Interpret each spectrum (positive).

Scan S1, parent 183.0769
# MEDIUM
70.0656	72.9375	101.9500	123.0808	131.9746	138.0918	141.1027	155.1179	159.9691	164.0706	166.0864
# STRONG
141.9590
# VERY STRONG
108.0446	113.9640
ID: Ion C8H11N2O3+, likely [M+H]+ of C8H10N2O3; structure open. Observed at 91 s.

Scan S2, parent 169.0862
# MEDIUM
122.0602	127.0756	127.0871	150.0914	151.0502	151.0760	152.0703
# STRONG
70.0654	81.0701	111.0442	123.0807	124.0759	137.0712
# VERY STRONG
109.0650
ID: Neutral losses: H2O to 151.0760, C2H2O to 127.0756, CH2O2 to 123.0807, C2H4O2 to 109.0650. Low-mass fragments fit 151.0760 C9H11O2+, 137.0712 C7H9N2O+, 127.0871 C6H11N2O+, 127.0756 C7H11O2+, 124.0759 C7H10NO+, 123.0807 C8H11O+, 122.0602 C7H8NO+, 111.0442 C6H7O2+, 109.0650 C7H9O+, 81.0701 C6H9+. No confident formula. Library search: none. Observed at 91 s.

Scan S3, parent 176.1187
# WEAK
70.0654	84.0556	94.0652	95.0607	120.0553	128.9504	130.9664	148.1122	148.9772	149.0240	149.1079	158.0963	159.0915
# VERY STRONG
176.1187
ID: Ion C10H14N3+, likely [M+H]+ of C10H13N3; structure open. A better scan would help confirm this. Observed at 91 s.
Fragment ions: 176.1187: C10H14N3+ precursor | 159.0915: C10H11N2+ (NH3 lost) | 149.1079: C9H13N2+ (HCN lost) | 120.0553: C6H6N3+ (C4H8 lost) | 95.0607: C5H7N2+ (C5H7N lost) | 94.0652: C6H8N+ (C4H6N2 lost) | 84.0556: C3H6N3+ (C7H8 lost) | 70.0654: C4H8N+
Chance of each structure for C10H13N3 [M+H]+: 0.14 Debrisoquine, N=C(N)N1CCc2ccccc2C1 | 0.03 3-methyl-5-(2-methyl-1H-imidazol-5-yl)-3,4-dihydropyridine, Cc1ncc(C2=CN=CC(C)C2)[nH]1 | 0.83 something else

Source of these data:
Source: Homo sapiens
Acquired on: Q Exactive
Treatment: hydrogen peroxide bleaching
Material: tooth crown (enamel and dentin)
Method: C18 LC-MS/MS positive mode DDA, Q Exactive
Project: phase 3 300 human teeth samples
Accession: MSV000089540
